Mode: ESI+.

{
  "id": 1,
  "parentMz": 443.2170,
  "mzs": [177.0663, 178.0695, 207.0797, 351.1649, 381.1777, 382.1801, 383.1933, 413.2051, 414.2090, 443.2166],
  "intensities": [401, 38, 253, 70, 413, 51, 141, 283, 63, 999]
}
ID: Precursor loses CH2O to 413.2051, C2H4O2 to 383.1933. No formula scored well. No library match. tR 2.3 min.

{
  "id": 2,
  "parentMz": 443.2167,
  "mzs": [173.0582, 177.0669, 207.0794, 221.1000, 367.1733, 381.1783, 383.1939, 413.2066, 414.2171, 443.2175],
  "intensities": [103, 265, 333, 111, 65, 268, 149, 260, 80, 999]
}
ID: Precursor loses CH2O to 413.2066, C2H4O2 to 383.1939. No formula scored well. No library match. tR 2.4 min.

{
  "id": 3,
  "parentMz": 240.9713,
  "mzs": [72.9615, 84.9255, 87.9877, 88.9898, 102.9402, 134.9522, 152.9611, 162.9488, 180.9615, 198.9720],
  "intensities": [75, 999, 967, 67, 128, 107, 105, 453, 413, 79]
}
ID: Reads as inorganic or metal-containing ion. This scan alone may not settle the call. tR 2.6 min.

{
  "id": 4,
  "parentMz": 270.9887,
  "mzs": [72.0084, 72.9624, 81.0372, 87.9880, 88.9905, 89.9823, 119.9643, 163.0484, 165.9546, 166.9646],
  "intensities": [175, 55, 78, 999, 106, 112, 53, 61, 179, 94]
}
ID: Reads as inorganic or metal-containing ion. tR 2.7 min.

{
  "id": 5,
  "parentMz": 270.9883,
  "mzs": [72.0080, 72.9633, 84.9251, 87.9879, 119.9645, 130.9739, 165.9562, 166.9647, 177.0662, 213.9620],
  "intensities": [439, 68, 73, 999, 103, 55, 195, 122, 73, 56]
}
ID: Reads as inorganic or metal-containing ion. tR 2.8 min.

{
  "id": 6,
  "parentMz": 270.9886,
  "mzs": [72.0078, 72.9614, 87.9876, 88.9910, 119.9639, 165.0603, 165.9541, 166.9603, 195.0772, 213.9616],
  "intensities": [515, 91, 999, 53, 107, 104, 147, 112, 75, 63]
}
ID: Reads as inorganic or metal-containing ion. This scan alone may not settle the call. tR 2.9 min.

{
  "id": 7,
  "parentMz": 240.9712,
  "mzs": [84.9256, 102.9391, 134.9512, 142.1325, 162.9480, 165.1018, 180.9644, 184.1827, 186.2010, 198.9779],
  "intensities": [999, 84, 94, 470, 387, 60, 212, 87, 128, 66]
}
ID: Reads as inorganic or metal-containing ion. tR 2.9 min.

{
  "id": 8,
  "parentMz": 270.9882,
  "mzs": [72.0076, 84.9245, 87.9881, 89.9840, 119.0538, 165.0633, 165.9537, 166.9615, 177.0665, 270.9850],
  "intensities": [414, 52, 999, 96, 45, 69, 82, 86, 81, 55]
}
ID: Reads as inorganic or metal-containing ion. This scan alone may not settle the call. tR 2.9 min.

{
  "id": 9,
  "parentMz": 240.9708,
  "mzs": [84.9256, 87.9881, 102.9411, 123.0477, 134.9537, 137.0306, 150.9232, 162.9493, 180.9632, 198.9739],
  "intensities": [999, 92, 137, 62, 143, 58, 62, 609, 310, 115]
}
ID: Reads as inorganic or metal-containing ion. tR 3.0 min.

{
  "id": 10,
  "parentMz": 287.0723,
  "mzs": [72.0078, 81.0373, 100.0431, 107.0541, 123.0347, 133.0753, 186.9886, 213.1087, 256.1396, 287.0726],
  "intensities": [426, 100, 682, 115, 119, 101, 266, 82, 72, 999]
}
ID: By mass alone: 72.0078 C2H2NO2+. No formula scored well. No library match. tR 3.3 min.

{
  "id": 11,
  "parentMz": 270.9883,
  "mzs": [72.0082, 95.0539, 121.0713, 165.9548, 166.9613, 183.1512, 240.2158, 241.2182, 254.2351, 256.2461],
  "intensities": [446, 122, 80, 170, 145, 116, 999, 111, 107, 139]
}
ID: By mass alone: 72.0082 C2H2NO2+. No formula scored well. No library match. tR 3.6 min.

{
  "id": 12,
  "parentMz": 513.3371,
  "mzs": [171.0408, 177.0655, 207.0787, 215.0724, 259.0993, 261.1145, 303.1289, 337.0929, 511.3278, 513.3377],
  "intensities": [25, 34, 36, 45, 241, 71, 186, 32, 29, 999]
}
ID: Candidate ion formulas, none certain: C27H49N2O5S+ (score 0.14, explains 65%). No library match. tR 4.4 min.

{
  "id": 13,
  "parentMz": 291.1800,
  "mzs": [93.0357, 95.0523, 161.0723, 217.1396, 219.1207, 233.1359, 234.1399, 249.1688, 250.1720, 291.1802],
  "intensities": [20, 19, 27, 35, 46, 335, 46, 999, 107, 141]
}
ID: Precursor loses C2H2O to 249.1688. Candidate ion formulas, none certain: C14H27O6+ (score 0.44, explains 45%); C18H27OS+ (score 0.09, explains 62%). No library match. tR 4.7 min.

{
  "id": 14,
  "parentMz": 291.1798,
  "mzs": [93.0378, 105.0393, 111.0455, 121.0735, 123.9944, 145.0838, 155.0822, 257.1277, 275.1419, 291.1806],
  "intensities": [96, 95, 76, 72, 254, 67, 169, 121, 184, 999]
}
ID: No formula scored well. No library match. tR 4.8 min.

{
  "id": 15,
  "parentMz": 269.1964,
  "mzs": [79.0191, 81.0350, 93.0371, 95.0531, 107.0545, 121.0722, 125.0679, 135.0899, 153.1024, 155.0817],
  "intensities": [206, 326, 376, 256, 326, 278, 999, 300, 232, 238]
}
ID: By mass alone: 81.0350 C5H5O+. No formula scored well. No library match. tR 4.9 min.

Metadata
Sample origin: Cyanobacteria
MS platform: maXis
Method: C18 reversed phase, ESI, maXis Q-TOF
Dataset: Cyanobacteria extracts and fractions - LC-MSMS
